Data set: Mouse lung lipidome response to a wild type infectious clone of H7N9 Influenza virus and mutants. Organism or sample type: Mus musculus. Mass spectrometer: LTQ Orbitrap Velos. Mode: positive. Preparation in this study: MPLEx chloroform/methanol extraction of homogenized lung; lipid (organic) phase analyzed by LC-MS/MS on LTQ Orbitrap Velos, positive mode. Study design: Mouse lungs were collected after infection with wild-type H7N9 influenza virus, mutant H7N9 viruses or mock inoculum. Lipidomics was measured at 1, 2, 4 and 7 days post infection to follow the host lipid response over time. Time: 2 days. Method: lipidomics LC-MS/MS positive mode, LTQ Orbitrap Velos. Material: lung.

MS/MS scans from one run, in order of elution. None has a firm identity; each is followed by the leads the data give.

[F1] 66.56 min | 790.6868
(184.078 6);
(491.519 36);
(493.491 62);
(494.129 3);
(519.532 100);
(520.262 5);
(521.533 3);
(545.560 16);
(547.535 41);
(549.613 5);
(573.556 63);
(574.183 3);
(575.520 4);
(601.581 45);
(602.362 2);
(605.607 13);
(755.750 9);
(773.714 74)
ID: Composition C49H92NO6+; not identified further. This scan alone may not settle the call.

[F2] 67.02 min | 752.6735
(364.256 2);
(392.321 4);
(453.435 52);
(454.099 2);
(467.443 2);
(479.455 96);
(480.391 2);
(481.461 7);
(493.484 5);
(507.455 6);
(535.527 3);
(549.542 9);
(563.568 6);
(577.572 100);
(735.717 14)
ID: Composition C46H90NO6+; not identified further. This scan alone may not settle the call.

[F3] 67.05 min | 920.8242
(575.532 5);
(577.553 52) C38H73O3+;
(578.572 5);
(579.686 5);
(591.568 8) C39H75O3+;
(592.585 6);
(593.602 36);
(603.592 7);
(605.676 6);
(618.714 8);
(619.589 100);
(620.687 10);
(621.569 10);
(835.805 16) C54H107O5+ loss of C3H3NO2;
(838.709 12);
(875.688 8);
(903.037 9);
(903.817 21)
ID: Ion formula probably C57H110NO7+. Confidence 0.54.

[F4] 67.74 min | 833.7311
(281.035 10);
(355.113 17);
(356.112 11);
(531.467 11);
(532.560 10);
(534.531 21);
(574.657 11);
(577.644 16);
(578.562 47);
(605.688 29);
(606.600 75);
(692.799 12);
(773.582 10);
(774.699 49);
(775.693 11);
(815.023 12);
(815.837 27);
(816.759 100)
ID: Ion formula probably C51H97N2O6+. This ion alone may not settle the call.

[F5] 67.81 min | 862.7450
(95.085 10) C7H11+;
(97.101 4) C7H13+;
(109.101 10) C8H13+;
(135.116 6) C10H15+;
(184.072 8);
(207.997 14);
(239.237 5) C16H31O+;
(265.249 8);
(313.273 18) C19H37O3+;
(339.290 9) C21H39O3+;
(403.289 4);
(405.827 4);
(453.225 4);
(515.620 4);
(545.434 4);
(577.516 100) C37H69O4+;
(603.531 9) C39H71O4+;
(783.338 4)
ID: Ion formula probably C53H100NO7+.

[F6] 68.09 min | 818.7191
(261.178 2);
(263.189 2);
(519.472 34);
(521.487 83);
(523.514 19);
(545.511 61) C33H69O5+;
(547.497 81) C35H65NO3+•;
(548.451 2);
(549.505 15);
(573.493 100);
(574.338 2);
(575.522 40) C34H71O6+;
(577.545 7);
(601.552 42) C40H73O3+;
(603.551 5) C36H75O6+;
(783.707 16) C51H93NO4+•;
(801.728 95)
ID: Ion formula probably C51H96NO6+. Likely class: Glycerolipids. Confidence 0.76.

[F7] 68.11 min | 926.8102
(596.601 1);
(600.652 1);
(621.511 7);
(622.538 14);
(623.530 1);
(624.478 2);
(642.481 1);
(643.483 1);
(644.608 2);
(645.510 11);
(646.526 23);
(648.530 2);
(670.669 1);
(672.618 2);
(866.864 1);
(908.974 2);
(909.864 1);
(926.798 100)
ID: Composition C59H108NO6+; not identified further. This scan alone may not settle the call.

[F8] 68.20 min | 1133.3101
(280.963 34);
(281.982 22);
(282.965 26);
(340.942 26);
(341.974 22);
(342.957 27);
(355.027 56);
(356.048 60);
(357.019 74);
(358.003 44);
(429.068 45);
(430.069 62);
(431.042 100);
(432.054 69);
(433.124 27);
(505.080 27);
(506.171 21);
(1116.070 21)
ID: Likely siloxane background ion. This scan alone may not settle the call. Confidence 0.93.

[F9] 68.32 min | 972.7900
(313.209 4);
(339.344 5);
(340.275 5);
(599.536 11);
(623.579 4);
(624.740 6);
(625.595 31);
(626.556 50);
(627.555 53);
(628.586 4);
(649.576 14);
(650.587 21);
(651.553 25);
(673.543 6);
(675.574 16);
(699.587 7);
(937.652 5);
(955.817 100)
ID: Ion formula probably C63H104NO6+. The selected precursor is its M+2 isotope peak.

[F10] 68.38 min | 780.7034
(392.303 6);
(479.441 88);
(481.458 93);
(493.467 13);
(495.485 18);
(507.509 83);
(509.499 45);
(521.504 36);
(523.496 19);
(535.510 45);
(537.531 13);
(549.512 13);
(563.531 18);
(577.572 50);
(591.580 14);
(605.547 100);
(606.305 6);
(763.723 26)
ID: Ion formula probably C48H94NO6+.

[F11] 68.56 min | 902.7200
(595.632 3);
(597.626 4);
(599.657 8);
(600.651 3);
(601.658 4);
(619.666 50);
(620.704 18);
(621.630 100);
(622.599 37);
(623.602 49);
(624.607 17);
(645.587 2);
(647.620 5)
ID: Ion formula probably C58H96NO6+. This scan alone may not settle the call.

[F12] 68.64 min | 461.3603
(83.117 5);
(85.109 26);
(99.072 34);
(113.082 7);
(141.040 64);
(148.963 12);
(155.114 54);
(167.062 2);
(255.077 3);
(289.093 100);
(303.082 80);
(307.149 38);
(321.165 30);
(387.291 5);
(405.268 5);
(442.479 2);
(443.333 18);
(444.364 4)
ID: Composition C29H49O4+; not identified further. This scan alone may not settle the call. Much of the strong signal is not assigned to this ion.

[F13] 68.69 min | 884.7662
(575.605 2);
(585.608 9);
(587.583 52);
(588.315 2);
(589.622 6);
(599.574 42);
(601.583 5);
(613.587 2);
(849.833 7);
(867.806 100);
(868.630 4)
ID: Ion formula probably C56H102NO6+. Much of the strong signal is not assigned to this ion.

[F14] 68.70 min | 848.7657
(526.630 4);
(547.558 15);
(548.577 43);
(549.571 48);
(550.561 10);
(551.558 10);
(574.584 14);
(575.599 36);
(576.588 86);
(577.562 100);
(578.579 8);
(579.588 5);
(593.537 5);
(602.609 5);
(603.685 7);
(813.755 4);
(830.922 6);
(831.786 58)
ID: Ion formula probably C53H102NO6+.

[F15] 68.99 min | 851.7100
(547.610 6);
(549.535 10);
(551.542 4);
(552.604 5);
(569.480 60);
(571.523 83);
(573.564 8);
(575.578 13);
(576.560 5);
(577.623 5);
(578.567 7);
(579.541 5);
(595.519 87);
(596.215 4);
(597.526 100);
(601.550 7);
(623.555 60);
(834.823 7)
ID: Ion formula probably C53H96NaO6+. This scan alone may not settle the call.

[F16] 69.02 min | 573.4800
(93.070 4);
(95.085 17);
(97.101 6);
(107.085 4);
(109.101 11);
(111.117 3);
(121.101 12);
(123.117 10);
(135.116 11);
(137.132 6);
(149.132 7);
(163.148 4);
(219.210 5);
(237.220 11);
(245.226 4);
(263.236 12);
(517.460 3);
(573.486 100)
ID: Fragments with one fitting formula: 163.148 C12H19+, 149.132 C11H17+, 137.132 C10H17+, 135.116 C10H15+, 123.117 C9H15+, 121.101 C9H13+, 111.117 C8H15+, 109.101 C8H13+, 107.085 C8H11+, 97.101 C7H13+, 95.085 C7H11+, 93.070 C7H9+. Tentative formulas, best first: C32H65N2O6+ 0.41.

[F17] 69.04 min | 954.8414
(575.708 4);
(601.632 2);
(622.570 2) C43H74O2+•;
(623.583 8);
(624.624 9);
(648.591 2) C41H78NO4+;
(671.512 6);
(672.521 13) C41H70NO6+;
(673.632 6) C41H85O6+;
(674.658 16) C48H84N+;
(675.629 2);
(676.772 2);
(698.573 2) C44H76NO5+;
(700.697 4) C47H90NO2+;
(894.808 2);
(936.988 6);
(938.041 3);
(954.855 100) C61H112NO6+ (precursor)
ID: Ion formula probably C61H112NO6+. Confidence 0.52.

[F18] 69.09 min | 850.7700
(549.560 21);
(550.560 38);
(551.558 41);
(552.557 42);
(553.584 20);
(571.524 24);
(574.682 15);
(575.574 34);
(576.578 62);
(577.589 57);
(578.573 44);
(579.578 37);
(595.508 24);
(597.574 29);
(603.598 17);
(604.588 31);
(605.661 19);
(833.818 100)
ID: Ion formula probably C53H102NO6+. The selected precursor is its M+2 isotope peak.

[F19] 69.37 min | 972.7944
(91.054 100) C7H7+;
(93.070 49) C7H9+;
(95.085 54) C7H11+;
(105.070 79) C8H9+;
(107.085 31) C8H11+;
(109.101 35) C8H13+;
(117.069 44) C9H9+;
(119.085 76) C9H11+;
(121.101 25) C9H13+;
(129.069 25) C10H9+;
(131.085 57) C10H11+;
(133.101 58) C10H13+;
(145.101 33) C11H13+;
(147.116 26) C11H15+;
(157.100 23) C12H13+;
(171.116 26) C13H15+;
(203.178 37) C15H23+;
(341.303 32) C21H41O3+
ID: C63H106NO6+; most likely C63H102O6 as [M+NH4]+. No structure assigned. Likely class: Glycerolipids. This scan alone may not settle the call. Confidence 0.92.

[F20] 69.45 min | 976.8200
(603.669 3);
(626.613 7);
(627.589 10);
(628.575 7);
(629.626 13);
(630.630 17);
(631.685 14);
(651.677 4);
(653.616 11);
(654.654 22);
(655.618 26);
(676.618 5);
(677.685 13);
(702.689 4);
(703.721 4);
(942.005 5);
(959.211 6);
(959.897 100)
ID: Ion formula probably C61H111NNaO6+. This ion alone may not settle the call.

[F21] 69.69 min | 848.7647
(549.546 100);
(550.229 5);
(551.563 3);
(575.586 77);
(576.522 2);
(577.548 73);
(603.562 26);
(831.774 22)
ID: Ion formula probably C53H102NO6+.

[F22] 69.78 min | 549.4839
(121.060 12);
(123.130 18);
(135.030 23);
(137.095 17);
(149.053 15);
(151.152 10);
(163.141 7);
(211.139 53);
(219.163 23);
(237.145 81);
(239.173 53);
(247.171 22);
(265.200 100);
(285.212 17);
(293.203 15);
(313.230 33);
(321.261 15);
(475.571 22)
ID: Composition C35H65O4+; not identified further. This scan alone may not settle the call. Much of the strong signal is not assigned to this ion.

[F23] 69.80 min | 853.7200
(549.521 7);
(551.535 4);
(552.515 4);
(553.595 5);
(554.645 3);
(571.503 59) C36H68NaO3+;
(573.517 12) C36H70NaO3+;
(575.512 9) C39H68NaO+;
(577.614 8);
(578.516 6);
(579.553 7);
(580.578 5);
(581.622 4);
(597.522 100);
(598.499 3);
(599.528 48);
(625.541 18) C38H73O6+;
(836.798 3)
ID: C53H98NaO6+; most likely C53H98O6 as [M+Na]+. No structure assigned. Likely class: Glycerolipids. This scan alone may not settle the call. Confidence 0.89.

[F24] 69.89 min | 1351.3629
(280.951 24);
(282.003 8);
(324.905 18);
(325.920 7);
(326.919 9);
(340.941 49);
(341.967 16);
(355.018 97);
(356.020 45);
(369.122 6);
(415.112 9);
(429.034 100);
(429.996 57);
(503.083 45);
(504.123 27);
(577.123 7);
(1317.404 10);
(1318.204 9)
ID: Likely siloxane background ion. This scan alone may not settle the call. Confidence 0.93.

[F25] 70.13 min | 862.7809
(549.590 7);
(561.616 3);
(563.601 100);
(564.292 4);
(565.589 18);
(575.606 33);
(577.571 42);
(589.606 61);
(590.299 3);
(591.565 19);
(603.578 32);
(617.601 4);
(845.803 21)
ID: Ion formula probably C54H104NO6+.
